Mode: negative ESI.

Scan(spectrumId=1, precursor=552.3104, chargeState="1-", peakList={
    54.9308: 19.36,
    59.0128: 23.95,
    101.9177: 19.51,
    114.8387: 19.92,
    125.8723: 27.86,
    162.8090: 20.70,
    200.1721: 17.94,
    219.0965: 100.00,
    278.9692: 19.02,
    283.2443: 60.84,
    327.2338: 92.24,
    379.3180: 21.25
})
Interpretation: Tentative composition C29H47NO7P-. This ion alone may not settle the call. Retention time: 130 s.

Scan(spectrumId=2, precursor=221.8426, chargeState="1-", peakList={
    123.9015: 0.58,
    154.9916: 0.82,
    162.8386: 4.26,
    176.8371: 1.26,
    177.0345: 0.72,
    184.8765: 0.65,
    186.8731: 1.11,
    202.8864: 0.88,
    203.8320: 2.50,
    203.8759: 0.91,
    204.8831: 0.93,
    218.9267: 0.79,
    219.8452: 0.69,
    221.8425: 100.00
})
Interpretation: Likely inorganic or metal-containing ion. (p = 0.80). Retention time: 209 s.

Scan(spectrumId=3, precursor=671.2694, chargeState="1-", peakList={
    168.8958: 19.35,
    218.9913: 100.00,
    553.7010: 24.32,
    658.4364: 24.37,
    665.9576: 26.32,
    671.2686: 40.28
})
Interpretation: Candidate ion formulas, none certain: C28H48O16P- (score 0.16, explains 34%). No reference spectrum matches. Retention time: 208 s.

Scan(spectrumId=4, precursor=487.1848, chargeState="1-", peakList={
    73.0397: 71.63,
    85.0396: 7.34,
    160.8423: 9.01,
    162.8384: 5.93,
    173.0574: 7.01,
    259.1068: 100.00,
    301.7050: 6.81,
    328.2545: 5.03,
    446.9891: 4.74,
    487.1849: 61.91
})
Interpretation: Fragments with one fitting formula: 173.0574 C6H9N2O4-. Candidate ion formulas, none certain: C24H23N8O4- (score 0.09, explains 62%). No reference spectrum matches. Retention time: 106 s.

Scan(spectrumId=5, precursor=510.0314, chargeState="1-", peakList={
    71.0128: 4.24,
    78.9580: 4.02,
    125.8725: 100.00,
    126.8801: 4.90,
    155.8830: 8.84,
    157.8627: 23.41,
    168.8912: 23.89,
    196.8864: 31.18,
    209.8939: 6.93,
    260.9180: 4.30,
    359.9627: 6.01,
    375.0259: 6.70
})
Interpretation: Likely inorganic or metal-containing ion. (p = 0.65). Retention time: 87 s.

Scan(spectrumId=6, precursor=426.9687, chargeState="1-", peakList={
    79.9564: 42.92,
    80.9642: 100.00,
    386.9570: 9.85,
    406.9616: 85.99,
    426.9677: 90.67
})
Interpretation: Likely inorganic or metal-containing ion. (p = 0.80). Retention time: 86 s.

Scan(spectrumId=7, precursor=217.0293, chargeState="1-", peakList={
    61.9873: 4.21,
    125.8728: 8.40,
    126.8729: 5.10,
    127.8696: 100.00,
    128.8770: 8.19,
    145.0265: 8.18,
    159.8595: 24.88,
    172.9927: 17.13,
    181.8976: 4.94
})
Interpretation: Likely inorganic or metal-containing ion. (p = 0.65) The spectrum may be mixed. Retention time: 45 s.

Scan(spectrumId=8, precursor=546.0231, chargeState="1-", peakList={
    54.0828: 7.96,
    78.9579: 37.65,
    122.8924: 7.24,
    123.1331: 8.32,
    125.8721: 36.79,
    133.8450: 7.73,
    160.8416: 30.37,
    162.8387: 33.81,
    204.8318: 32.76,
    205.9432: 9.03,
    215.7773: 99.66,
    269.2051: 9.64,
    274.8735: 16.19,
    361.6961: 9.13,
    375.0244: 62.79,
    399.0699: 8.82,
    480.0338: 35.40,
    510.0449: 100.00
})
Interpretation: Likely inorganic or metal-containing ion. (p = 0.65). Retention time: 96 s.

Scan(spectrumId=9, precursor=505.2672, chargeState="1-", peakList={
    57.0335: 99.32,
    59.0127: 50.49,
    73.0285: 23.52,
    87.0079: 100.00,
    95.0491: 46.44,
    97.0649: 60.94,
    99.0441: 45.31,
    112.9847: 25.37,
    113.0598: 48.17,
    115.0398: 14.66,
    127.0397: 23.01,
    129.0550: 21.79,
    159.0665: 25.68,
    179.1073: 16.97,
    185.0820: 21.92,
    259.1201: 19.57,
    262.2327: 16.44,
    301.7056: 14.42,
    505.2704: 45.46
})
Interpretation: Candidate ion formulas, none certain: C25H37N4O7- (score 0.23, explains 88%). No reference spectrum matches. Retention time: 74 s.

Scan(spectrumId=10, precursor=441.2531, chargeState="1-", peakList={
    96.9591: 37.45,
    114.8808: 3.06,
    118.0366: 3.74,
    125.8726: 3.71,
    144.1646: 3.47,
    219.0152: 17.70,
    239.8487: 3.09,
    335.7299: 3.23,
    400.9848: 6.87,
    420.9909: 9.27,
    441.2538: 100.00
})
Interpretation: The ion is C20H41O8S-. This scan alone may not settle the call. Retention time: 139 s.

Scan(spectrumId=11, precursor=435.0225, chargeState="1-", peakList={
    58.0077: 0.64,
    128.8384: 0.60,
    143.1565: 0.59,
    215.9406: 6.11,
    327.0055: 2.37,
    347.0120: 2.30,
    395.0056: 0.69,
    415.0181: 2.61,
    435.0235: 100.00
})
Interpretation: Precursor loses HF to 415.0181. Fragments with one fitting formula: 143.1565 C8H19N2-. No confident formula. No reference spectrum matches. Retention time: 28 s.

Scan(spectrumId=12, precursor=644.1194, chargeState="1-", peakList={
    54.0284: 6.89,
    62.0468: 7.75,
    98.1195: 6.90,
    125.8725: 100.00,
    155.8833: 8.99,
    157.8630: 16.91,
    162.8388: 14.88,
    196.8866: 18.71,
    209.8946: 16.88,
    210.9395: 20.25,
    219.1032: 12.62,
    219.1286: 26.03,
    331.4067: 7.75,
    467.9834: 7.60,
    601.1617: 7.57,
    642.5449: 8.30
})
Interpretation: Likely inorganic or metal-containing ion. (p = 0.65). Retention time: 187 s.

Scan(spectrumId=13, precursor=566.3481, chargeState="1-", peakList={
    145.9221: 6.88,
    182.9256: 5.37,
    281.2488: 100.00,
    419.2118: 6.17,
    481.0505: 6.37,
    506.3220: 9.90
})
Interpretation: Likely the lipid LPC 18:1 (C26H52NO7P, [M+HCOO]-). (p = 0.71). Retention time: 198 s.
Peak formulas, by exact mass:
  281.2488 C18H33O2-

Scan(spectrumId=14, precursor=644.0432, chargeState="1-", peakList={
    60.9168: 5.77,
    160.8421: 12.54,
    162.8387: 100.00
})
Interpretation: Likely inorganic or metal-containing ion. (p = 0.65). Retention time: 110 s.

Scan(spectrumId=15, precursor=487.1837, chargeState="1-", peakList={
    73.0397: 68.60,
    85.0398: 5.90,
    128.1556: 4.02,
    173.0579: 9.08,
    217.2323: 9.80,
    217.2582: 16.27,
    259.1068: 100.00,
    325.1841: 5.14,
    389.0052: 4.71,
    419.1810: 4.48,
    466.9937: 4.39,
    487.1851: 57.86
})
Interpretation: Fragments with one fitting formula: 173.0579 C6H9N2O4-. Candidate ion formulas, none certain: C22H25F2N8OS- (score 0.09, explains 62%). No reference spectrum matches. Retention time: 140 s.

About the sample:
Organism or sample type: Danio rerio
Instrument: Thermo Q Exactive HF-X Orbitrap
Sample metadata: material: muscle; genotype: tango2 mutant; method: reversed phase C18, positive/negative switching, lipidomics; time: 4 weeks; chromatography: Reversed phase; ACQUITY UPLC BEH C18 (100 x 2.1mm,1.7um)
Data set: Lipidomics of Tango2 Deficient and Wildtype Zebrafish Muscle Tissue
